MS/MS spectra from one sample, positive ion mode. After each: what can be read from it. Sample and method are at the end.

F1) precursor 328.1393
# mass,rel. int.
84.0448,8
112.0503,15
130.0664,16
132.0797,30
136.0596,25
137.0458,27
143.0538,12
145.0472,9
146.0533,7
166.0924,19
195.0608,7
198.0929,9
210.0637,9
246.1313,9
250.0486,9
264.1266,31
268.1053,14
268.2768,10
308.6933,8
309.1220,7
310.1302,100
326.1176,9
Ion formula C15H22NO7+; adduct and structure open. A better scan would help confirm this. (p = 0.94). RT 32 s.
Peak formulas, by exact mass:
- 84.0448 C4H6NO+
- 130.0664 C9H8N+ loss of C6H14O7
- 132.0797 C9H10N+ loss of C6H12O7
- 136.0596 C4H10NO4+ loss of C11H12O3
- 198.0929 C13H12NO+ loss of C2H10O6
- 246.1313 C11H20NO5+ loss of C4H2O2
- 310.1302 C15H20NO6+ loss of H2O

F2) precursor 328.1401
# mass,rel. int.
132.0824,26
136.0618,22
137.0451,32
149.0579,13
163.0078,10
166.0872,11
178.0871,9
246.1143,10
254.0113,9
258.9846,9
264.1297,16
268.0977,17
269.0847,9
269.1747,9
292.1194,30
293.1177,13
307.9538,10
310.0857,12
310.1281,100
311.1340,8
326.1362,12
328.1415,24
Ion formula probably C15H22NO7+. (p = 0.56). RT 34 s.
Peak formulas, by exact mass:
- 137.0451 C4H9O5+ loss of C11H13NO2
- 166.0872 C9H12NO2+ loss of C6H10O5
- 178.0871 C10H12NO2+ loss of C5H10O5
- 246.1143 C14H16NO3+ loss of CH6O4
- 292.1194 C15H18NO5+ loss of 2 H2O
- 310.1281 C15H20NO6+ loss of H2O

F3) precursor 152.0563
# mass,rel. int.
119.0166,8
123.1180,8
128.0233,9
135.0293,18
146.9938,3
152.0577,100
Ion formula probably C5H6N5O+. RT 35 s.

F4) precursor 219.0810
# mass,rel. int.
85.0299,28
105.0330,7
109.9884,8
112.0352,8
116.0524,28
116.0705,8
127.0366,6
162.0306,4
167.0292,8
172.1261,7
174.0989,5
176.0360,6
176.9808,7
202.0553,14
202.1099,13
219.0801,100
Neutral losses: NH3 to 202.0553. Small ions: 116.0705 C5H10NO2+. RT 38 s.

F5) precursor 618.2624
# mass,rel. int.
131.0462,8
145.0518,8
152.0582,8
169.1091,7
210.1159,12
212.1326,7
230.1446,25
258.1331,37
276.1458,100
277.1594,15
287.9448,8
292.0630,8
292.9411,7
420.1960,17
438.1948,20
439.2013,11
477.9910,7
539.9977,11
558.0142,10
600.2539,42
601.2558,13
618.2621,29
Ion formula probably C24H44NO17+. (p = 0.53). RT 38 s.
Peak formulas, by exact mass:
- 258.1331 C12H20NO5+
- 276.1458 C12H22NO6+
- 277.1594 C20H21O+
- 287.9448 C4H2NO14+
- 438.1948 C18H32NO11+ loss of C6H12O6
- 600.2539 C24H42NO16+ loss of H2O
- 618.2621 C24H44NO17+ (precursor)

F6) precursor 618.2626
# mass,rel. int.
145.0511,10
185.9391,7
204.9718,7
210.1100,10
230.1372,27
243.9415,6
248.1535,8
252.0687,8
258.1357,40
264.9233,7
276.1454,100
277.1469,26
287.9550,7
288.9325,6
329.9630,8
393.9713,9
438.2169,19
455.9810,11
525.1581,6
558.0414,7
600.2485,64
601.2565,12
C24H44NO17+; most likely C24H43NO17 as [M+H]+. No structure assigned. A better scan would help confirm this. (p = 0.81). RT 39 s.
Peak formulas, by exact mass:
- 230.1372 C11H20NO4+
- 258.1357 C12H20NO5+
- 276.1454 C12H22NO6+
- 288.9325 C4HO15+
- 600.2485 C24H42NO16+ loss of H2O

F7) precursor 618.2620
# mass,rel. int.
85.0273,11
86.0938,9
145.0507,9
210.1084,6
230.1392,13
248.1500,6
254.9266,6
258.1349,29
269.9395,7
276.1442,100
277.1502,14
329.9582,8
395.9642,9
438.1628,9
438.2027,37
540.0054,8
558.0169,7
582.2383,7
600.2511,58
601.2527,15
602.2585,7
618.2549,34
C24H44NO17+; most likely C24H43NO17 as [M+H]+. No structure assigned. (p = 0.82). RT 40 s.
Peak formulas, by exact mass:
- 85.0273 C4H5O2+
- 145.0507 C6H9O4+
- 230.1392 C11H20NO4+
- 248.1500 C11H22NO5+
- 258.1349 C12H20NO5+
- 276.1442 C12H22NO6+
- 329.9582 C6H4NO15+
- 438.1628 C17H28NO12+ loss of C7H16O5
- 582.2383 C24H40NO15+ loss of 2 H2O
- 600.2511 C24H42NO16+ loss of H2O
- 618.2549 C24H44NO17+ (precursor)

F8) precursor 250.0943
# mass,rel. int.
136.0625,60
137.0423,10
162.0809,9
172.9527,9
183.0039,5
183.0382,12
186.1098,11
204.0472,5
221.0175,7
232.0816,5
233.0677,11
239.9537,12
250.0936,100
Ion formula probably C10H12N5O3+. This ion alone may not settle the call. (p = 0.50). RT 41 s.
Peak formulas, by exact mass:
- 136.0625 C5H6N5+ loss of C5H6O3
- 232.0816 C10H10N5O2+ loss of H2O
- 233.0677 C10H9N4O3+ loss of NH3
- 250.0936 C10H12N5O3+ (precursor)

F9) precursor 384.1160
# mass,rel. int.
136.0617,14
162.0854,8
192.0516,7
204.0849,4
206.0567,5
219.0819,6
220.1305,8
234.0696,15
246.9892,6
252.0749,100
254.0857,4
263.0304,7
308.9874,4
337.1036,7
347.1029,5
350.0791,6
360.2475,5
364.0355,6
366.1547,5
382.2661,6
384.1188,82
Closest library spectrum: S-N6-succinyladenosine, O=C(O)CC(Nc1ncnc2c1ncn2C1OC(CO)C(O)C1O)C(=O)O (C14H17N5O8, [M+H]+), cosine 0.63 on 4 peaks; too weak to name it. Neutral losses: C5H8O4 to 252.0749. RT 42 s.

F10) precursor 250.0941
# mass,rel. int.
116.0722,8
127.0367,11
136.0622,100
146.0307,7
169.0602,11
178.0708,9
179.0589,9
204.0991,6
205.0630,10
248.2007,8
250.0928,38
Not annotated. RT 43 s.

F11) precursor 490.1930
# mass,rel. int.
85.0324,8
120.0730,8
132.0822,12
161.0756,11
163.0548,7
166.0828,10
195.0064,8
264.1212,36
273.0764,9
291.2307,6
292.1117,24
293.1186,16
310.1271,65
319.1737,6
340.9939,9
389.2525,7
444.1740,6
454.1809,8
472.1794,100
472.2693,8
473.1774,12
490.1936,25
Ion formula probably C21H32NO12+. (p = 0.55). RT 44 s.
Peak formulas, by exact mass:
- 163.0548 C13H7+
- 264.1212 C14H18NO4+
- 293.1186 C19H17O3+ loss of C2H15NO9
- 310.1271 C15H20NO6+ loss of C6H12O6
- 319.1737 C15H27O7+ loss of C6H5NO5
- 472.1794 C21H30NO11+ loss of H2O
- 490.1936 C21H32NO12+ (precursor)

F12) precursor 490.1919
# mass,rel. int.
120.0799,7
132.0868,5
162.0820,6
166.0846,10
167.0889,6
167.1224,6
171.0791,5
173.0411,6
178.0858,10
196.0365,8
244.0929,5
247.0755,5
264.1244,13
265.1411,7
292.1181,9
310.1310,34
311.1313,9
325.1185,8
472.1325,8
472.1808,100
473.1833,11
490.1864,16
C21H32NO12+; most likely C21H31NO12 as [M+H]+. No structure assigned. A better scan would help confirm this. (p = 0.93). RT 48 s.
Peak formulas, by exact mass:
- 120.0799 C8H10N+
- 166.0846 C9H12NO2+
- 171.0791 C12H11O+
- 178.0858 C10H12NO2+
- 247.0755 C17H11O2+
- 264.1244 C14H18NO4+
- 265.1411 C15H21O4+
- 292.1181 C15H18NO5+ loss of C6H14O7
- 310.1310 C15H20NO6+ loss of C6H12O6
- 311.1313 C12H23O9+ loss of C9H9NO3
- 472.1808 C21H30NO11+ loss of H2O
- 490.1864 C21H32NO12+ (precursor)
Ranked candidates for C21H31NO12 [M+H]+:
- O=C(O)C(Cc1ccccc1)NCC1(O)OCC(O)C(OC2OC(CO)C(O)C(O)C2O)C1O (0.30)
- O=C(O)C(Cc1ccccc1)NCC1(O)OC(CO)C(OC2OC(CO)C(O)C(O)C2O)C1O (in silico) (0.05)
- none of these (0.65)

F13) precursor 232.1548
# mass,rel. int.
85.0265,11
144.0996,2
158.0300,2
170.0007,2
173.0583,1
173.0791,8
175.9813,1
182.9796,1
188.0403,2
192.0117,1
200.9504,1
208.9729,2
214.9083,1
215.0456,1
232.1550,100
Ion formula C11H22NO4+; adduct and structure open. RT 55 s.

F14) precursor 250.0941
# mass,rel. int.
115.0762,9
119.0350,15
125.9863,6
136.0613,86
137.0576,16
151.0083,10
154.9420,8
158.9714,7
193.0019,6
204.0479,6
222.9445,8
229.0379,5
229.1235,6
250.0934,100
Ion formula probably C10H12N5O3+. (p = 0.51). RT 57 s.
Peak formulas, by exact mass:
- 119.0350 C5H3N4+ loss of C5H9NO3
- 136.0613 C5H6N5+ loss of C5H6O3
- 250.0934 C10H12N5O3+ (precursor)

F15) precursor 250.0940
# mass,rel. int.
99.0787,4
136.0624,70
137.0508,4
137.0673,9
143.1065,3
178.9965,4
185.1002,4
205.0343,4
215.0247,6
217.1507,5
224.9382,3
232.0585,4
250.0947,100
No annotation. RT 58 s.

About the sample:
Species: Mus musculus
MS platform: Bruker impact HD (Q-TOF)
Run details: material: fetal liver; time: embryonic day 17.5
Title: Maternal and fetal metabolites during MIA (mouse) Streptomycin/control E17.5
